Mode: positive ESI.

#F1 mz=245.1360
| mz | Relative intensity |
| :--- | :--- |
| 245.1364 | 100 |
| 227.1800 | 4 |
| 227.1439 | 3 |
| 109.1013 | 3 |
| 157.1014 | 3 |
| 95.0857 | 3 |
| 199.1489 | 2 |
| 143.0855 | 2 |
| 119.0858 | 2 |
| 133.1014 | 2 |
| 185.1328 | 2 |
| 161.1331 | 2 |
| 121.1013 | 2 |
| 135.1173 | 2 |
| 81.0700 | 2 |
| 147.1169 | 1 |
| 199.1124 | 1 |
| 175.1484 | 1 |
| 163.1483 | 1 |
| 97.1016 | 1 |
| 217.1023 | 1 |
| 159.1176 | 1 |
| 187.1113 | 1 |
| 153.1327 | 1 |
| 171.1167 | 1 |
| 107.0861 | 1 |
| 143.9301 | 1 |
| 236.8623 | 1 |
Low-mass fragments fit 171.1167 C13H15+, 161.1331 C12H17+, 159.1176 C12H15+, 157.1014 C12H13+, 147.1169 C11H15+, 143.0855 C11H11+, 135.1173 C10H15+, 133.1014 C10H13+, 121.1013 C9H13+, 119.0858 C9H11+, 109.1013 C8H13+, 107.0861 C8H11+, 95.0857 C7H11+, 81.0700 C6H9+. It comes off at 19.6 min.

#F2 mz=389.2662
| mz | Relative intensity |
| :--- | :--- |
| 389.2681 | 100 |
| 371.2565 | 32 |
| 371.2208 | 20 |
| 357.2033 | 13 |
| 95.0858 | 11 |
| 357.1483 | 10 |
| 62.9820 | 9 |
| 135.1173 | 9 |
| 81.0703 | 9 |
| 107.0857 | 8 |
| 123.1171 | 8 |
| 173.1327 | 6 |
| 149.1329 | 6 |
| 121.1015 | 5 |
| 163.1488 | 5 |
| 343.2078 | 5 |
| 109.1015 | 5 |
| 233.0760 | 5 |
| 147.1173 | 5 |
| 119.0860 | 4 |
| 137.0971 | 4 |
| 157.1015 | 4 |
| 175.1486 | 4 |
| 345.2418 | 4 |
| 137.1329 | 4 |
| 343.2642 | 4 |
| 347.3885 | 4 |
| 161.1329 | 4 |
Neutral losses: H2O to 371.2565. Low-mass fragments fit 173.1327 C13H17+, 163.1488 C12H19+, 161.1329 C12H17+, 157.1015 C12H13+, 149.1329 C11H17+, 147.1173 C11H15+, 137.1329 C10H17+, 137.0971 C9H13O+, 135.1173 C10H15+, 123.1171 C9H15+, 121.1015 C9H13+, 119.0860 C9H11+, 109.1015 C8H13+, 107.0857 C8H11+, 95.0858 C7H11+, 81.0703 C6H9+. It comes off at 19.0 min.

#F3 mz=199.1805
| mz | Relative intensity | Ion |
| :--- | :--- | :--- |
| 74.0965 | 100 | C4H12N+ |
| 199.1808 | 43 | precursor |
| 100.0759 | 30 | C5H10NO+ |
| 157.1014 | 13 |  |
| 171.1171 | 8 |  |
| 143.0857 | 7 |  |
| 69.0699 | 5 | C5H9+ |
| 83.0856 | 5 | C6H11+ |
| 72.0446 | 2 |  |
| 117.1025 | 2 |  |
| 156.0938 | 2 |  |
| 155.0854 | 2 |  |
| 129.0701 | 2 |  |
| 81.0700 | 2 |  |
| 184.1249 | 2 |  |
| 171.1099 | 2 |  |
| 97.1013 | 2 |  |
| 57.0702 | 1 |  |
| 181.1018 | 1 |  |
| 99.0335 | 1 |  |
| 107.0854 | 1 |  |
| 184.0626 | 1 |  |
| 128.9532 | 1 |  |
| 63.9463 | 1 |  |
| 100.9444 | 1 |  |
| 104.9243 | 1 |  |
Tentatively 3-cyclohexyl-1,1-diethylurea, CCN(CC)C(=O)NC1CCCCC1 or a related isomer (C11H22N2O, [M+H]+). Class: Organic carbonic acids and derivatives. It comes off at 18.9 min.
Ranked candidates for C11H22N2O [M+H]+: 27% 3-cyclohexyl-1,1-diethylurea, CCN(CC)C(=O)NC1CCCCC1 | 73% other

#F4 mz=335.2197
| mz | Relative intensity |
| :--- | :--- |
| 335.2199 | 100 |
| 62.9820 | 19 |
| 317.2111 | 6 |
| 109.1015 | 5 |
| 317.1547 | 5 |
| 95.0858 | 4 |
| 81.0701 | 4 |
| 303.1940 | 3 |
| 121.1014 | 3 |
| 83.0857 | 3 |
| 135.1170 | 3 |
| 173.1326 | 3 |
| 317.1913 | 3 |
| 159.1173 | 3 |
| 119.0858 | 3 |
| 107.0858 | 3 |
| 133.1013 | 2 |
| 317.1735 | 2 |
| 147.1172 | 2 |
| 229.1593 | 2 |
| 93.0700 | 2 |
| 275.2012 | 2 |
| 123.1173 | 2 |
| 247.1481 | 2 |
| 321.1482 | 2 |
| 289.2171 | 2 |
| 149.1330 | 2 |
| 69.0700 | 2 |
Neutral losses: CH4O to 303.1940. Low-mass fragments fit 149.1330 C11H17+, 135.1170 C10H15+, 133.1013 C10H13+, 123.1173 C9H15+, 121.1014 C9H13+, 119.0858 C9H11+, 109.1015 C8H13+, 107.0858 C8H11+, 95.0858 C7H11+, 93.0700 C7H9+, 83.0857 C6H11+, 81.0701 C6H9+, 69.0700 C5H9+. It comes off at 18.7 min.

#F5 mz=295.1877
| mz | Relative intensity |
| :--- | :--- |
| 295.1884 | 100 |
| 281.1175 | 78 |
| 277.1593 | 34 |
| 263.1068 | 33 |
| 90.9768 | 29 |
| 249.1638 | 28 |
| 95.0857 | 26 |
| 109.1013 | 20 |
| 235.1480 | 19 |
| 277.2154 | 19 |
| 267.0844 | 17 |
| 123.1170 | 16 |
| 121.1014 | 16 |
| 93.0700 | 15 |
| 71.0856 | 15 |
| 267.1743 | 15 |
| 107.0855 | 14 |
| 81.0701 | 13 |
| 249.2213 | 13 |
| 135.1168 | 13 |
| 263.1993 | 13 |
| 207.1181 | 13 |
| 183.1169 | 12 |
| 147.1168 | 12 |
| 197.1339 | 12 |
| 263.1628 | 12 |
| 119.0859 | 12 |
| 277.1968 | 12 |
Tentative composition C15H28NaO4+. Another ion of the same compound would help confirm this. It comes off at 19.1 min.

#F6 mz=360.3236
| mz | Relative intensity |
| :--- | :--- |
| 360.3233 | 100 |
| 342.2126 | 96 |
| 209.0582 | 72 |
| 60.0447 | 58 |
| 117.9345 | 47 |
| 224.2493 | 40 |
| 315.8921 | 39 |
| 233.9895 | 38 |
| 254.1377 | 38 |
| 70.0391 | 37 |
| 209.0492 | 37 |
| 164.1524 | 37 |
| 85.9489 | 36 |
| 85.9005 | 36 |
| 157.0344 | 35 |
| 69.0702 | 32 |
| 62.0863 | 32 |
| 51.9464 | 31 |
Ion formula C22H43NNaO+; adduct and structure open. Another ion of the same compound would help confirm this. It comes off at 19.3 min.

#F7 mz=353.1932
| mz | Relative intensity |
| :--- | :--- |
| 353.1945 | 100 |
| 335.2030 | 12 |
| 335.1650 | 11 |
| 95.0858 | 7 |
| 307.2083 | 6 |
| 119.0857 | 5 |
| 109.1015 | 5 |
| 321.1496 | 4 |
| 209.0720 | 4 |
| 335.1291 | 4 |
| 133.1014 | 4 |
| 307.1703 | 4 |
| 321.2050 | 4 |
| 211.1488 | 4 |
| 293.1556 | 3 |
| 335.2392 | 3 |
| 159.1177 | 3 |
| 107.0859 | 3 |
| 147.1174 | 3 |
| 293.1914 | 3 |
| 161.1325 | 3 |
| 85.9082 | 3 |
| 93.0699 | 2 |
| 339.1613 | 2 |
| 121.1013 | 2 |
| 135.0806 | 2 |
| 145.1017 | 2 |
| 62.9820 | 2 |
Low-mass fragments fit 161.1325 C12H17+, 159.1177 C12H15+, 147.1174 C11H15+, 145.1017 C11H13+, 135.0806 C9H11O+, 133.1014 C10H13+, 121.1013 C9H13+, 119.0857 C9H11+, 109.1015 C8H13+, 107.0859 C8H11+, 95.0858 C7H11+, 93.0699 C7H9+. It comes off at 18.2 min.

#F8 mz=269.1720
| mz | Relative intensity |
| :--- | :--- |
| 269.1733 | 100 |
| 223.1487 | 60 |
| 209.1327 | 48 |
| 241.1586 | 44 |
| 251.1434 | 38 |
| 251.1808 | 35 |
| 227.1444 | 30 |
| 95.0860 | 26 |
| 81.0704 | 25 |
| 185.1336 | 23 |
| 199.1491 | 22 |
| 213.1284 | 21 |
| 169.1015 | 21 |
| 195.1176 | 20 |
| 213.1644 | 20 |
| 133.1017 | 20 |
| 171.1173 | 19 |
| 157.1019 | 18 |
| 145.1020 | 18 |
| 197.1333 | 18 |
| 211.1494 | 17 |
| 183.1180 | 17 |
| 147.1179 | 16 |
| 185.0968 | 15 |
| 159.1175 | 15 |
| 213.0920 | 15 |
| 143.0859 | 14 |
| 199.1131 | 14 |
Unassigned. It comes off at 18.8 min.

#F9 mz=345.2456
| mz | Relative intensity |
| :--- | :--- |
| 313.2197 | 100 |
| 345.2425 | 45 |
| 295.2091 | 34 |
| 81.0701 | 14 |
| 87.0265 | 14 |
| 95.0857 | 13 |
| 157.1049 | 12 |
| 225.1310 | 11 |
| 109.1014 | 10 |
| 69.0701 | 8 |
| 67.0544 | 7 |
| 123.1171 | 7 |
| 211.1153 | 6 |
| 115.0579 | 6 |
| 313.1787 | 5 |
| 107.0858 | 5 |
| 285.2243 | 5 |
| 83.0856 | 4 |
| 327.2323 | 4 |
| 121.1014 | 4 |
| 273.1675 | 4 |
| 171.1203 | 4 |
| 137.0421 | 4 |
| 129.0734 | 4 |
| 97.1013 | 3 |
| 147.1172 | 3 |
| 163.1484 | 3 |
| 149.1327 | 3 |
Candidate ion formulas, none certain: C19H37O3S+ (81% of fragment height). Under C19H37O3S+: assigned ions: 313.2197 C18H33O2S+, 295.2091 C18H31OS+, 285.2243 C17H33OS+, 157.1049 C9H17S+, 123.1171 C9H15+, 121.1014 C9H13+, 115.0579 C6H11S+, 109.1014 C8H13+, 107.0858 C8H11+, 95.0857 C7H11+, 87.0265 C4H7S+, 83.0856 C6H11+, 81.0701 C6H9+, 69.0701 C5H9+, 67.0544 C5H7+. Neutral losses: CH4O to 313.2197. It comes off at 19.5 min.

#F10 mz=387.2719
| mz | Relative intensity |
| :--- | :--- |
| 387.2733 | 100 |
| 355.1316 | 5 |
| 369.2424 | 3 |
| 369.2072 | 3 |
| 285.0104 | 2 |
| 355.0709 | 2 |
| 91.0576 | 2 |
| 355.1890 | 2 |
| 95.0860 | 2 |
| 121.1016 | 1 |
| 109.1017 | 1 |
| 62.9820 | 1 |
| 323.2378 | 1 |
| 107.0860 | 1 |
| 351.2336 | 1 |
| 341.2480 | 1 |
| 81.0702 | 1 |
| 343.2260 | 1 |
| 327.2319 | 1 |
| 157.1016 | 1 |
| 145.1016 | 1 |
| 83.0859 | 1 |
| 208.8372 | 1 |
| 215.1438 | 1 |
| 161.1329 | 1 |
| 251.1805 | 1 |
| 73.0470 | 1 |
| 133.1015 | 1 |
Ion formula C19H40NaO6+; adduct and structure open. Another ion of the same compound would help confirm this. It comes off at 18.7 min.

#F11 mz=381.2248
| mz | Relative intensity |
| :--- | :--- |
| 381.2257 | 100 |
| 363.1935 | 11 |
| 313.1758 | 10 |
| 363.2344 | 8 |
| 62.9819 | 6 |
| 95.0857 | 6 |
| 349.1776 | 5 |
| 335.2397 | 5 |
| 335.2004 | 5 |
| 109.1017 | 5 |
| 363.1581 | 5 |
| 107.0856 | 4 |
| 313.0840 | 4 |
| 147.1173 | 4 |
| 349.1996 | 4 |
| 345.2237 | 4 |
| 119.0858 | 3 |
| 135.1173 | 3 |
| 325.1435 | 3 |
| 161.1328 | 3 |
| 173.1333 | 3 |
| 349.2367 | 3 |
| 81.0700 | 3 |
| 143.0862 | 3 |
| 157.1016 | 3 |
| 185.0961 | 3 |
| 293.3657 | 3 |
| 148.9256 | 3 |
Neutral losses: CH4O to 349.1996. Low-mass fragments fit 173.1333 C13H17+, 161.1328 C12H17+, 157.1016 C12H13+, 147.1173 C11H15+, 143.0862 C11H11+, 135.1173 C10H15+, 119.0858 C9H11+, 109.1017 C8H13+, 107.0856 C8H11+, 95.0857 C7H11+, 81.0700 C6H9+. It comes off at 19.1 min.

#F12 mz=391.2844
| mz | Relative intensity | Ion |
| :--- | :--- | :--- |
| 149.0235 | 100 | C8H5O3+ |
| 359.2198 | 73 |  |
| 373.2369 | 60 |  |
| 373.1989 | 54 |  |
| 95.0857 | 50 | C7H11+ |
| 109.1015 | 47 | C8H13+ |
| 89.0598 | 43 |  |
| 123.1171 | 43 | C9H15+ |
| 62.9820 | 41 |  |
| 355.2271 | 33 |  |
| 145.1015 | 32 | C11H13+ |
| 107.0859 | 31 | C8H11+ |
| 391.2835 | 31 | precursor |
| 81.0701 | 30 | C6H9+ |
| 347.2203 | 28 |  |
| 135.1171 | 28 | C10H15+ |
| 209.1701 | 27 |  |
| 149.1324 | 26 | C11H17+ |
| 71.0857 | 25 | C5H11+ |
| 175.1120 | 25 | C12H15O+ |
| 185.1328 | 25 | C14H17+ |
| 57.0702 | 24 | C4H9+ |
| 119.0858 | 24 | C9H11+ |
| 161.1332 | 24 | C12H17+ |
| 329.2076 | 23 |  |
| 97.1015 | 22 | C7H13+ |
| 359.1621 | 22 |  |
| 359.1839 | 21 |  |
Tentative composition C24H39O4+. It comes off at 18.4 min.

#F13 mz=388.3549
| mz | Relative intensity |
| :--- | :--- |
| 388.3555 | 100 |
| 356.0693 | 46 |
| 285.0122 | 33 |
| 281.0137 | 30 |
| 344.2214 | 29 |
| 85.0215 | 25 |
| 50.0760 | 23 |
Ion formula C24H47NNaO+; adduct and structure open. Another ion of the same compound would help confirm this. It comes off at 19.5 min.

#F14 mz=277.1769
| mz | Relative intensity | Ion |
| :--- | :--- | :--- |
| 277.1783 | 100 | precursor |
| 259.1696 | 9 |  |
| 245.1523 | 7 | C14H22NaO2+ |
| 121.1014 | 5 | C9H13+ |
| 161.1329 | 5 | C12H17+ |
| 81.0701 | 5 | C6H9+ |
| 95.0858 | 4 | C7H11+ |
| 245.1179 | 4 |  |
| 259.2062 | 4 |  |
| 133.1015 | 4 | C10H13+ |
| 231.1748 | 4 |  |
| 107.0858 | 4 | C8H11+ |
| 235.1702 | 4 | C15H23O2+ |
| 119.0859 | 4 | C9H11+ |
| 109.1015 | 4 | C8H13+ |
| 147.1172 | 4 | C11H15+ |
| 149.1330 | 4 | C11H17+ |
| 69.0701 | 3 | C5H9+ |
| 135.1173 | 3 | C10H15+ |
| 231.1386 | 3 |  |
| 109.0652 | 3 | C7H9O+ |
| 175.1489 | 3 | C13H19+ |
| 213.1641 | 3 |  |
| 93.0703 | 3 | C7H9+ |
| 145.1017 | 3 | C11H13+ |
| 241.1594 | 2 |  |
| 57.0702 | 2 | C4H9+ |
| 123.1172 | 2 | C9H15+ |
Likely formula C15H26O3 ([M+Na]+, ion C15H26NaO3+). A better scan would help confirm this. It comes off at 18.6 min.

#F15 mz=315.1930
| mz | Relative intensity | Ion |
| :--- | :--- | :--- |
| 315.1940 | 100 | precursor |
| 297.1850 | 12 |  |
| 187.1119 | 9 | C13H15O+ |
| 283.1687 | 8 | C17H24NaO2+ |
| 269.1902 | 7 |  |
| 81.0701 | 5 | C6H9+ |
| 62.9820 | 5 |  |
| 255.1745 | 4 | C18H23O+ |
| 119.0859 | 4 | C9H11+ |
| 301.1807 | 4 |  |
| 95.0857 | 4 | C7H11+ |
| 121.1012 | 4 | C9H13+ |
| 133.1013 | 4 | C10H13+ |
| 297.1478 | 4 |  |
| 297.2220 | 4 |  |
| 227.1439 | 3 | C16H19O+ |
| 161.1328 | 3 | C12H17+ |
| 251.1800 | 3 |  |
| 147.1169 | 3 | C11H15+ |
| 187.1485 | 3 | C14H19+ |
| 109.1015 | 3 | C8H13+ |
| 107.0856 | 3 | C8H11+ |
| 241.1231 | 3 |  |
| 255.1385 | 3 |  |
| 241.1956 | 2 | C18H25+ |
| 143.0855 | 2 | C11H11+ |
| 171.1174 | 2 | C13H15+ |
| 227.1803 | 2 | C17H23+ |
Ion formula C18H28NaO3+; adduct and structure open. Another ion of the same compound would help confirm this. It comes off at 19.1 min.

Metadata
MS platform: Q Exactive HF
Method: LC-HRMS Q Exactive HF, positive mode
Extract: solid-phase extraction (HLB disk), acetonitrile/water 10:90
Material: river surface water
Setting: river, Luxembourg monitoring
Study: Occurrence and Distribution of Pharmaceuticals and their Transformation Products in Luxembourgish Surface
